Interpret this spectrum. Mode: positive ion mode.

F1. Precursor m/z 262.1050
85.0290 [10%] C4H5O2+
86.0971 [18%] C5H12N+
91.0546 [3%] C7H7+
93.0704 [3%] C7H9+
94.0657 [21%] C6H8N+
95.0862 [4%] C7H11+
105.0703 [4%] C8H9+
107.0859 [3%] C8H11+
109.1016 [3%] C8H13+
119.0859 [3%] C9H11+
120.0811 [3%] C8H10N+
132.1019 [7%] C6H14NO2+
133.1015 [3%] C10H13+
136.0758 [4%] C8H10NO+
175.0279 [6%]
193.0382 [3%]
203.1804 [7%]
216.1024 [3%]
221.1155 [4%]
221.1901 [9%]
244.0974 [4%]
262.1050 [100%] C12H17NNaO4+ precursor
Assignment: Ion formula probably C12H17NNaO4+. This ion alone may not settle the call. Confidence 0.50. Elutes at 596 s.

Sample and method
Listed for the study as a whole: Fungi, Bacteria, Eukaryota
Preparation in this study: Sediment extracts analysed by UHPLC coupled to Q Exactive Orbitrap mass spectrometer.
Method: UHPLC Q Exactive Orbitrap
Material: ocean sediment
Dataset: Ocean Sediments
